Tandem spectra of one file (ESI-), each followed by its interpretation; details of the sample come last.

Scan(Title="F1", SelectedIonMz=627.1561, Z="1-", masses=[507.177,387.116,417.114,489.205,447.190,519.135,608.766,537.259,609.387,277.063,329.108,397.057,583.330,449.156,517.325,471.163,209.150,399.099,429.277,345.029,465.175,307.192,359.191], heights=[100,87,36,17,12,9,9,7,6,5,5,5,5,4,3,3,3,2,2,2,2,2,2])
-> Tentative composition C27H31O17-. This scan alone may not settle the call. Much of the strong signal is not assigned to this ion. Retention time: 1966 s. CE 35.

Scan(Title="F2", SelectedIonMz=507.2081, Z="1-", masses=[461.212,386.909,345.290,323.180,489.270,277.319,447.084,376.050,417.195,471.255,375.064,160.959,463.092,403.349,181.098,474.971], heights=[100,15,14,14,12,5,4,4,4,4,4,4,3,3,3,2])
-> Tentative composition C22H35O13-. This scan alone may not settle the call. Much of the strong signal is not assigned to this ion. Retention time: 1967 s. CE 35.

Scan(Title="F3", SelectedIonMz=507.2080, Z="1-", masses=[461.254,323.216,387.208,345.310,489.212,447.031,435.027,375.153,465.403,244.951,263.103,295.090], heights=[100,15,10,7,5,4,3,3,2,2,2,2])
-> Composition C22H35O13-; not identified further. This scan alone may not settle the call. Much of the strong signal is not assigned to this ion. Retention time: 1970 s. CE 35.

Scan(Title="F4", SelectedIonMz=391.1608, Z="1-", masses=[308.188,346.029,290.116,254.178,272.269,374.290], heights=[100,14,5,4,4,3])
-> Composition C17H27O10-; not identified further. This scan alone may not settle the call. Much of the strong signal is not assigned to this ion. Retention time: 1977 s. CE 35.

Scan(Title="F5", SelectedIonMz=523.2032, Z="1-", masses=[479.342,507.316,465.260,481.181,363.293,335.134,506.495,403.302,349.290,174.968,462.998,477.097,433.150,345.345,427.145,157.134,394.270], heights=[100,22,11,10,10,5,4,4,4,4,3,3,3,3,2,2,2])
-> Tentative composition C22H35O14-. This scan alone may not settle the call. Much of the strong signal is not assigned to this ion. Retention time: 1977 s. CE 35.

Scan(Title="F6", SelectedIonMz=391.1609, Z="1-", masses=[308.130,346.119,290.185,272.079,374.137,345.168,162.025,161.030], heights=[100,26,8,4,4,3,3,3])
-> Composition C17H27O10-; not identified further. This scan alone may not settle the call. Much of the strong signal is not assigned to this ion. Retention time: 1979 s. CE 35.

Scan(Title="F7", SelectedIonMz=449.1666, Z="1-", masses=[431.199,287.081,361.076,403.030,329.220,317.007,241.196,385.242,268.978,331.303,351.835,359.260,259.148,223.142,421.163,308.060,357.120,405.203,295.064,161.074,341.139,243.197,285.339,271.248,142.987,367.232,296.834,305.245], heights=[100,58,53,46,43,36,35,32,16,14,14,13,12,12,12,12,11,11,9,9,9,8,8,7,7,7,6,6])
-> Tentative composition C19H29O12-. This scan alone may not settle the call. Much of the strong signal is not assigned to this ion. Retention time: 1980 s. CE 35.

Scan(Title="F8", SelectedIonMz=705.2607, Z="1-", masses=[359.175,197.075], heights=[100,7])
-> Tentative composition C31H45O18-. This scan alone may not settle the call. Much of the strong signal is not assigned to this ion. Retention time: 1982 s. CE 35.

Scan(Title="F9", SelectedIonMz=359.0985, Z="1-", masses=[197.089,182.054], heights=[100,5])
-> Composition C15H19O10-; not identified further. This scan alone may not settle the call. Retention time: 1982 s. CE 35.

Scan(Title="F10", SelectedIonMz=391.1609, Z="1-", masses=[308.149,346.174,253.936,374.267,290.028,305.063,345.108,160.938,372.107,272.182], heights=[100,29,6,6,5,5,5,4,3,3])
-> Composition C17H27O10-; not identified further. This scan alone may not settle the call. Retention time: 1982 s. CE 35.

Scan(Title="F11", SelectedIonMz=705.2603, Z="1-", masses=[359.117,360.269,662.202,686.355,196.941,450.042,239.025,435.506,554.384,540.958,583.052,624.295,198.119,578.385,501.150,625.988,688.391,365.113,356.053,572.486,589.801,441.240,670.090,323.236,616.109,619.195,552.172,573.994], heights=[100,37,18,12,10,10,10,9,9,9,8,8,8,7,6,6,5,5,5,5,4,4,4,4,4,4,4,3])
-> Tentative composition C31H45O18-. This scan alone may not settle the call. Retention time: 1985 s. CE 35.

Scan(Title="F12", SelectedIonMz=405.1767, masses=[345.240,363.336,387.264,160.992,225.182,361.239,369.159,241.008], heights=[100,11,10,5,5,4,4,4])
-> Tentative composition C18H29O10-. This scan alone may not settle the call. Much of the strong signal is not assigned to this ion. Retention time: 1985 s. CE 35.

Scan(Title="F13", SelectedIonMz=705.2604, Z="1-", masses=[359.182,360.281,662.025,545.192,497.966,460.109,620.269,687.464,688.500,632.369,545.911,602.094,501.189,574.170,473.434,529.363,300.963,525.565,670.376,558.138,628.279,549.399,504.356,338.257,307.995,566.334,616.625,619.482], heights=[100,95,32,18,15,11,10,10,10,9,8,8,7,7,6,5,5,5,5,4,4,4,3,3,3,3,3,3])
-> Tentative composition C31H45O18-. This scan alone may not settle the call. Retention time: 1987 s. CE 35.

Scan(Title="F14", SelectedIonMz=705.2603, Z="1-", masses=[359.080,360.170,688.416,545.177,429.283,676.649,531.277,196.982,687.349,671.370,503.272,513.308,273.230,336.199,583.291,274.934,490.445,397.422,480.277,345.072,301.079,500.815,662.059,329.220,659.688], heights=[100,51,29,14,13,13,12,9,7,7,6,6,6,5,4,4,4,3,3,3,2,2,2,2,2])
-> Tentative composition C31H45O18-. This scan alone may not settle the call. Retention time: 1989 s. CE 35.

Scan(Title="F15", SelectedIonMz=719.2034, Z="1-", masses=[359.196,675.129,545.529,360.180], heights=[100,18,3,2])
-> Candidate ion formulas, none certain: C43H31N2O9- (score 0.33, explains 52%). Retention time: 1989 s. CE 35.

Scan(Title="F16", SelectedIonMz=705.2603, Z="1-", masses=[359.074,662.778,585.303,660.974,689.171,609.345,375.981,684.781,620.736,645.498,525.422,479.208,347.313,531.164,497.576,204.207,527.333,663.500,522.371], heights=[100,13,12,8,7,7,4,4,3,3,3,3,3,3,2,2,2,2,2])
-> Tentative composition C31H45O18-. This scan alone may not settle the call. Retention time: 1990 s. CE 35.

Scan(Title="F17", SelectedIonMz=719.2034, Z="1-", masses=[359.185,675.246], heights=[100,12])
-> Tentative composition C30H39O20-. This scan alone may not settle the call. Retention time: 1991 s. CE 35.
Peak formulas, by exact mass: 359.185 C21H27O5-

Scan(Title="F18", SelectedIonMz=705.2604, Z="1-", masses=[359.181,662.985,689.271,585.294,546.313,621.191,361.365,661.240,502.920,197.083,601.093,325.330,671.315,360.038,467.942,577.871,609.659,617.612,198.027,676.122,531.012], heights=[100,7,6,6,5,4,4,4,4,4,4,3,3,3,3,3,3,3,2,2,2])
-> Tentative composition C31H45O18-. This scan alone may not settle the call. Retention time: 1992 s. CE 35.
Peak formulas, by exact mass: 359.181 C28H23-

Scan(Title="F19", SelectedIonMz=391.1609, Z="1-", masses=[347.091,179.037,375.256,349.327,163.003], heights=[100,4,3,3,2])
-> Composition C17H27O10-; not identified further. This scan alone may not settle the call. Much of the strong signal is not assigned to this ion. Retention time: 1993 s. CE 35.

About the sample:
Listed for the study as a whole: Petroselinum crispum, blank sample
MS platform: LTQ-FT (Thermo Fisher Scientific)
This injection: treatment: greenhouse grown, 34S labeled; cultivar: Paramount; organism: Petroselinum crispum; tissue: shoot
Title: LC-MS analysis of parsley
